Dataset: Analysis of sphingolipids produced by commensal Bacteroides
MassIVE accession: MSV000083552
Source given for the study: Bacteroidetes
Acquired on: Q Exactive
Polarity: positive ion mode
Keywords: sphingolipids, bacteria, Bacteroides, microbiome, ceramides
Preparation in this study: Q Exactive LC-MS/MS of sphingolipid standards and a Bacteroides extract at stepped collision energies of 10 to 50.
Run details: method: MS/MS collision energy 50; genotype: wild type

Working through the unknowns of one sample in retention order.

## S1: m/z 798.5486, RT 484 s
60.0447[10] = C2H6NO+, 67.0544[5] = C5H7+, 81.0700[8] = C6H9+, 83.0855[6] = C6H11+, 84.0444[6] = C4H6NO+, 95.0855[8] = C7H11+, 97.1012[5] = C7H13+, 109.1011[5] = C8H13+, 185.9900[6], 266.2842[6] = C18H36N+, 270.2774[5], 284.2944[5] = C18H38NO+, 294.2792[6] = C19H36NO+, 308.2936[14] = C20H38NO+, 312.2897[7] = C19H38NO2+, 326.3050[35] = C20H40NO2+, 340.3904[6], 390.1037[5], 520.5079[27] = C34H66NO2+, 538.5195[100] = C34H68NO3+, 589.1561[5], 682.9662[5]
Result: Probably PI-Cer 34:0;O3, C40H80NO12P, as [M+H]+. Confidence 0.71.

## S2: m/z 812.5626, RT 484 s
60.0447[11] = C2H6NO+, 67.0544[10] = C5H7+, 69.0700[3], 71.0855[4], 74.9398[2], 81.0699[11] = C6H9+, 83.0854[11] = C6H11+, 84.0443[5] = C4H6NO+, 95.0854[10] = C7H11+, 97.1011[5] = C7H13+, 98.0772[2], 109.1012[6] = C8H13+, 123.1166[3], 266.2839[10] = C18H36N+, 284.2942[11] = C18H38NO+, 308.2934[9], 326.3049[57] = C20H40NO2+, 386.1377[3], 534.5244[17] = C35H68NO2+, 535.4725[3], 552.5354[100] = C35H70NO3+, 690.2603[3]
Result: A weak lead: PI-Cer 35:0;O3, C41H82NO12P, [M+H]+. Confidence 0.56.

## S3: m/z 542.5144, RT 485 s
55.0547[54] = C4H7+, 56.0499[19] = C3H6N+, 57.0703[40] = C4H9+, 60.0447[100] = C2H6NO+, 67.0544[76] = C5H7+, 69.0700[76] = C5H9+, 70.0652[42] = C4H8N+, 71.0856[28] = C5H11+, 76.0392[6] = C2H6NO2+, 79.0542[8] = C6H7+, 81.0699[79] = C6H9+, 83.0855[69] = C6H11+, 85.1011[7] = C6H13+, 93.0699[15] = C7H9+, 95.0855[84] = C7H11+, 97.1012[43] = C7H13+, 107.0855[6] = C8H11+, 109.1013[33] = C8H13+, 238.2527[7] = C16H32N+, 240.2684[15] = C16H34N+, 252.2683[27] = C17H34N+, 270.2789[22] = C17H36NO+
Result: Likely formula C33H67NO4 ([M+H]+, ion C33H68NO4+). Class: Sphingolipids. Confidence 0.97.

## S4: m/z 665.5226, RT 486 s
55.0547[39] = C4H7+, 57.0703[34] = C4H9+, 60.0447[66] = C2H6NO+, 67.0544[70] = C5H7+, 69.0700[48] = C5H9+, 71.0856[28] = C5H11+, 81.0699[100] = C6H9+, 83.0855[65] = C6H11+, 84.0444[35] = C4H6NO+, 85.1012[20] = C6H13+, 95.0855[86] = C7H11+, 96.0888[19], 97.1011[39] = C7H13+, 109.1012[50] = C8H13+, 252.2683[28] = C17H34N+, 253.2715[18], 294.2790[33] = C19H36NO+, 295.2826[33], 312.2891[38] = C19H38NO2+, 313.2929[33], 521.5123[47], 539.5229[37]
Result: Probably PE-Cer 33:0;O3, C35H73N2O7P, as [M+H]+. Confidence 0.89.

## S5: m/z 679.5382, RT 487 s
55.0546[31] = C4H7+, 57.0703[33] = C4H9+, 60.0447[66] = C2H6NO+, 67.0544[72] = C5H7+, 69.0700[52] = C5H9+, 71.0856[26] = C5H11+, 81.0699[100] = C6H9+, 83.0855[56] = C6H11+, 84.0444[54] = C4H6NO+, 95.0855[98] = C7H11+, 97.1012[47] = C7H13+, 109.1012[53] = C8H13+, 123.1167[21] = C9H15+, 252.2683[36] = C17H34N+, 266.2840[21] = C18H36N+, 270.2788[25] = C17H36NO+, 294.2788[53] = C19H36NO+, 308.2943[30] = C20H38NO+, 312.2892[85] = C19H38NO2+, 326.3049[44] = C20H40NO2+, 520.5085[71] = C34H66NO2+, 538.5192[99] = C34H68NO3+
Result: A weak lead: PE-Cer 34:0;O3, C36H75N2O7P, [M+H]+. Confidence 0.64.

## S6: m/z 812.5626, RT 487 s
57.0703[3], 60.0447[10] = C2H6NO+, 67.0544[8] = C5H7+, 69.0699[7] = C5H9+, 71.0856[4] = C5H11+, 81.0698[12] = C6H9+, 83.0854[6] = C6H11+, 84.0444[8] = C4H6NO+, 95.0854[12] = C7H11+, 97.1012[7] = C7H13+, 109.1012[8] = C8H13+, 111.1168[3], 123.1167[3], 266.2837[8] = C18H36N+, 268.2630[3], 284.2946[8] = C18H38NO+, 308.2943[18] = C20H38NO+, 326.3050[55] = C20H40NO2+, 340.3201[3], 534.5243[20] = C35H68NO2+, 552.5347[100] = C35H70NO3+
Result: A weak lead: PI-Cer 35:0;O3, C41H82NO12P, [M+H]+. Confidence 0.56.

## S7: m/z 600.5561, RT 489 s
55.0546[11] = C4H7+, 56.0500[8] = C3H6N+, 57.0703[25] = C4H9+, 60.0447[29] = C2H6NO+, 67.0544[11] = C5H7+, 69.0700[30] = C5H9+, 70.0653[10] = C4H8N+, 79.0542[24] = C6H7+, 81.0699[24] = C6H9+, 82.0652[8] = C5H8N+, 83.0855[10] = C6H11+, 88.0757[26] = C4H10NO+, 90.0550[8] = C3H8NO2+, 93.0699[10] = C7H9+, 95.0854[25] = C7H11+, 97.1012[13] = C7H13+, 109.1012[13] = C8H13+, 121.1011[15] = C9H13+, 162.9116[7], 278.2842[100] = C19H36N+, 296.2939[10] = C19H38NO+, 563.6851[10]
Result: Tentative composition C36H74NO5+. Confidence 0.84.

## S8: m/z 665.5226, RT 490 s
55.0546[33] = C4H7+, 57.0703[36] = C4H9+, 60.0447[45] = C2H6NO+, 67.0544[70] = C5H7+, 69.0700[72] = C5H9+, 71.0856[38] = C5H11+, 72.0890[11], 81.0699[100] = C6H9+, 82.0732[11], 83.0855[62] = C6H11+, 84.0445[38] = C4H6NO+, 85.1011[20] = C6H13+, 95.0855[83] = C7H11+, 97.1011[38] = C7H13+, 109.1012[54] = C8H13+, 111.1167[11] = C8H15+, 252.2679[25] = C17H34N+, 253.2717[10], 294.2780[39] = C19H36NO+, 295.2821[20], 312.2895[29] = C19H38NO2+, 521.5125[28]
Result: Probably PE-Cer 33:0;O3, C35H73N2O7P, as [M+H]+. Confidence 0.89.

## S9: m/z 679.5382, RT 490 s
55.0547[23] = C4H7+, 57.0703[30] = C4H9+, 60.0447[61] = C2H6NO+, 67.0544[66] = C5H7+, 69.0700[46] = C5H9+, 71.0856[23] = C5H11+, 81.0699[100] = C6H9+, 83.0855[54] = C6H11+, 84.0444[49] = C4H6NO+, 95.0855[92] = C7H11+, 97.1012[43] = C7H13+, 109.1012[47] = C8H13+, 111.1168[14] = C8H15+, 123.1168[17] = C9H15+, 266.2840[41] = C18H36N+, 284.2945[25] = C18H38NO+, 294.2789[17] = C19H36NO+, 308.2944[61] = C20H38NO+, 312.2891[29] = C19H38NO2+, 326.3049[87] = C20H40NO2+, 520.5088[65] = C34H66NO2+, 538.5193[86] = C34H68NO3+
Result: A weak lead: PE-Cer 34:0;O3, C36H75N2O7P, [M+H]+. Confidence 0.64.

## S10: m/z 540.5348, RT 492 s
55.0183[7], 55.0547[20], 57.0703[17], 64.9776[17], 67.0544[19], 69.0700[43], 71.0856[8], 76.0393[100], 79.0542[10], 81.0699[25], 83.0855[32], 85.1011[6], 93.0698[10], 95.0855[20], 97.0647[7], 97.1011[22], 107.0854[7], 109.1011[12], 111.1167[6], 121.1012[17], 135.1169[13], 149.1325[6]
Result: Formula candidates: C34H70NO3+ (87% of fragment height). If right, neutral C34H69NO3, [M+H]+. If C34H70NO3+: assigned ions: 149.1325 C11H17+, 135.1169 C10H15+, 121.1012 C9H13+, 111.1167 C8H15+, 109.1011 C8H13+, 107.0854 C8H11+, 97.1011 C7H13+, 97.0647 C6H9O+, 95.0855 C7H11+, 93.0698 C7H9+, 85.1011 C6H13+, 83.0855 C6H11+, 81.0699 C6H9+, 79.0542 C6H7+, 76.0393 C2H6NO2+, 71.0856 C5H11+, 69.0700 C5H9+, 67.0544 C5H7+, 57.0703 C4H9+, 55.0547 C4H7+, 55.0183 C3H3O+.

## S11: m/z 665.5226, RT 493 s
55.0546[24] = C4H7+, 57.0703[80] = C4H9+, 58.0736[12], 67.0544[47] = C5H7+, 69.0700[78] = C5H9+, 70.0732[11], 71.0856[74] = C5H11+, 81.0699[94] = C6H9+, 82.0732[15], 83.0855[54] = C6H11+, 84.0443[11] = C4H6NO+, 84.0888[12], 85.1011[34] = C6H13+, 95.0855[100] = C7H11+, 96.0887[23], 97.1011[28] = C7H13+, 109.1012[48] = C8H13+, 110.1044[12], 123.1167[19] = C9H15+, 124.9374[18], 128.0315[12], 167.9795[21]
Result: Probably PE-Cer 33:0;O3, C35H73N2O7P, as [M+H]+. This scan alone may not settle the call. Confidence 0.85.

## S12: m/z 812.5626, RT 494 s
57.0703[4], 60.0447[11] = C2H6NO+, 67.0544[7] = C5H7+, 69.0700[5] = C5H9+, 71.0856[3], 81.0699[12] = C6H9+, 83.0854[8] = C6H11+, 84.0444[8] = C4H6NO+, 95.0855[14] = C7H11+, 97.1012[8] = C7H13+, 109.1012[7] = C8H13+, 111.1168[3], 123.1167[2], 266.2838[8] = C18H36N+, 268.2627[2], 284.2945[8] = C18H38NO+, 308.2944[16] = C20H38NO+, 326.3049[47] = C20H40NO2+, 340.3200[5] = C21H42NO2+, 534.5242[20] = C35H68NO2+, 552.5347[100] = C35H70NO3+
Result: A weak lead: PI-Cer 35:0;O3, C41H82NO12P, [M+H]+. Confidence 0.56.

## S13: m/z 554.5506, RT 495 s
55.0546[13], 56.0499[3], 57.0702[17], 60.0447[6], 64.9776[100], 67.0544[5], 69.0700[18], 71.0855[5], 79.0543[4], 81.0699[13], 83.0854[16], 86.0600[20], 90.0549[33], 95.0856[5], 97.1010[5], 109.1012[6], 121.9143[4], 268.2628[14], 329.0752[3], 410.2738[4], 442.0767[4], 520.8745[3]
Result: Small ions: 109.1012 C8H13+, 97.1010 C7H13+, 90.0549 C3H8NO2+, 86.0600 C4H8NO+, 83.0854 C6H11+, 81.0699 C6H9+, 71.0855 C5H11+, 69.0700 C5H9+, 60.0447 C2H6NO+, 57.0702 C4H9+, 55.0546 C4H7+.

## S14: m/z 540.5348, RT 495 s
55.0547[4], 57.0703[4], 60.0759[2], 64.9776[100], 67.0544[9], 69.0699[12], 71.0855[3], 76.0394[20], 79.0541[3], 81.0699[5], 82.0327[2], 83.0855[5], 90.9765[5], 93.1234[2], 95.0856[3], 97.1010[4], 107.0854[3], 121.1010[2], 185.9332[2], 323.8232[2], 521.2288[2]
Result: Small ions: 83.0855 C6H11+, 76.0394 C2H6NO2+, 69.0699 C5H9+, 67.0544 C5H7+.

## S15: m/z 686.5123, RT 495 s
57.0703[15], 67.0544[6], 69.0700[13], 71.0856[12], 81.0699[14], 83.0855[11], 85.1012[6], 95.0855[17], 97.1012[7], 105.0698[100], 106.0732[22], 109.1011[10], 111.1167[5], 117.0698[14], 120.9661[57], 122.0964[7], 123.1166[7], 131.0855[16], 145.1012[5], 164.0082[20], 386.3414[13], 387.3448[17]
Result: Small ions: 145.1012 C11H13+, 131.0855 C10H11+, 123.1166 C9H15+, 122.0964 C8H12N+, 117.0698 C9H9+, 111.1167 C8H15+, 109.1011 C8H13+, 105.0698 C8H9+, 97.1012 C7H13+, 95.0855 C7H11+, 85.1012 C6H13+, 83.0855 C6H11+, 81.0699 C6H9+, 71.0856 C5H11+, 69.0700 C5H9+, 67.0544 C5H7+, 57.0703 C4H9+.

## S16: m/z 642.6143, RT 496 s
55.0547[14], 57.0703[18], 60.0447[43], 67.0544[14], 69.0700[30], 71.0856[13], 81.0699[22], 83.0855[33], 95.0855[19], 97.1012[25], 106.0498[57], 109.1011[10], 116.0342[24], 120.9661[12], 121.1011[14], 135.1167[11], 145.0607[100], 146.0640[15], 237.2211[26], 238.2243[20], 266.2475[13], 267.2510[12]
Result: Small ions: 145.0607 C5H9N2O3+, 135.1167 C10H15+, 121.1011 C9H13+, 116.0342 C4H6NO3+, 109.1011 C8H13+, 106.0498 C3H8NO3+, 97.1012 C7H13+, 95.0855 C7H11+, 83.0855 C6H11+, 81.0699 C6H9+, 71.0856 C5H11+, 69.0700 C5H9+, 67.0544 C5H7+, 60.0447 C2H6NO+, 57.0703 C4H9+.

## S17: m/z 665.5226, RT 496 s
55.0546[20] = C4H7+, 57.0703[100] = C4H9+, 58.0736[14], 67.0544[39] = C5H7+, 69.0700[77] = C5H9+, 70.0733[13], 71.0856[83] = C5H11+, 72.0889[12], 81.0699[91] = C6H9+, 82.0732[18], 83.0855[47] = C6H11+, 85.1011[51] = C6H13+, 95.0855[99] = C7H11+, 96.0888[23], 97.1011[33] = C7H13+, 100.1120[15] = C6H14N+, 109.1011[47] = C8H13+, 110.1045[14], 111.1167[15] = C8H15+, 123.1167[24] = C9H15+, 137.1324[11] = C10H17+, 268.2632[9] = C17H34NO+
Result: Probably PE-Cer 33:0;O3, C35H73N2O7P, as [M+H]+. This scan alone may not settle the call. Confidence 0.81.

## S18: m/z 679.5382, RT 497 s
55.0547[34] = C4H7+, 56.0499[18] = C3H6N+, 57.0703[46] = C4H9+, 60.0447[64] = C2H6NO+, 67.0544[77] = C5H7+, 69.0700[62] = C5H9+, 71.0856[19] = C5H11+, 81.0699[100] = C6H9+, 83.0855[67] = C6H11+, 84.0444[58] = C4H6NO+, 95.0856[100] = C7H11+, 97.1013[51] = C7H13+, 109.1012[55] = C8H13+, 123.1167[23] = C9H15+, 266.2842[35] = C18H36N+, 284.2947[31] = C18H38NO+, 294.2788[33] = C19H36NO+, 308.2945[65] = C20H38NO+, 312.2890[49] = C19H38NO2+, 326.3051[86] = C20H40NO2+, 520.5096[64] = C34H66NO2+, 538.5193[97] = C34H68NO3+
Result: A weak lead: PE-Cer 34:0;O3, C36H75N2O7P, [M+H]+. Confidence 0.64.

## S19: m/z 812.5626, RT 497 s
57.0703[3], 60.0447[8] = C2H6NO+, 67.0545[5] = C5H7+, 69.0700[6] = C5H9+, 81.0699[16] = C6H9+, 83.0855[6] = C6H11+, 84.0444[6] = C4H6NO+, 95.0855[14] = C7H11+, 97.1011[8] = C7H13+, 109.1012[7] = C8H13+, 111.1168[3], 266.2836[8] = C18H36N+, 284.2950[7] = C18H38NO+, 308.2948[17] = C20H38NO+, 326.3049[43] = C20H40NO2+, 340.3208[2], 534.5236[21] = C35H68NO2+, 552.5350[100] = C35H70NO3+
Result: A weak lead: PI-Cer 35:0;O3, C41H82NO12P, [M+H]+. Confidence 0.56.

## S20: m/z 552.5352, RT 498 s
55.0547[49] = C4H7+, 56.0499[33] = C3H6N+, 57.0703[53] = C4H9+, 60.0447[52] = C2H6NO+, 67.0544[96] = C5H7+, 69.0700[75] = C5H9+, 70.0652[8] = C4H8N+, 71.0491[5] = C4H7O+, 71.0856[31] = C5H11+, 79.0543[5] = C6H7+, 81.0699[100] = C6H9+, 83.0855[62] = C6H11+, 84.0444[54] = C4H6NO+, 85.1011[15] = C6H13+, 93.0699[8] = C7H9+, 95.0855[86] = C7H11+, 97.1013[37] = C7H13+, 109.1012[32] = C8H13+, 111.1169[4] = C8H15+, 266.2840[24] = C18H36N+, 308.2944[6] = C20H38NO+, 388.2845[4]
Result: Probably Cer 35:0;O3, C35H71NO4, as [M+H-H2O]+. Confidence 0.76.

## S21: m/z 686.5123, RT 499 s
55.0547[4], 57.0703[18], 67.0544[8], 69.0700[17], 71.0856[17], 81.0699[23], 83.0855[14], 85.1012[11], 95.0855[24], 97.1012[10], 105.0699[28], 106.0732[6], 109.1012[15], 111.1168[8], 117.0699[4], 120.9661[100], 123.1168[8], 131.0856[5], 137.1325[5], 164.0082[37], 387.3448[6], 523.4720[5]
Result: Small ions: 123.1168 C9H15+, 111.1168 C8H15+, 109.1012 C8H13+, 105.0699 C8H9+, 97.1012 C7H13+, 95.0855 C7H11+, 85.1012 C6H13+, 83.0855 C6H11+, 81.0699 C6H9+, 71.0856 C5H11+, 69.0700 C5H9+, 67.0544 C5H7+, 57.0703 C4H9+.

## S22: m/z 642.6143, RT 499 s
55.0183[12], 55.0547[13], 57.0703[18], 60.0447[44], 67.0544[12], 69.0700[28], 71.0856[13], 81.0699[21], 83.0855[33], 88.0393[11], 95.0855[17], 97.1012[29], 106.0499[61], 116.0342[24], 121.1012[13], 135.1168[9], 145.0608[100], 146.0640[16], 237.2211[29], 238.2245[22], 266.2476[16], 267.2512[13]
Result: Small ions: 145.0608 C5H9N2O3+, 135.1168 C10H15+, 121.1012 C9H13+, 116.0342 C4H6NO3+, 106.0499 C3H8NO3+, 97.1012 C7H13+, 95.0855 C7H11+, 88.0393 C3H6NO2+, 83.0855 C6H11+, 81.0699 C6H9+, 71.0856 C5H11+, 69.0700 C5H9+, 67.0544 C5H7+, 60.0447 C2H6NO+, 57.0703 C4H9+.
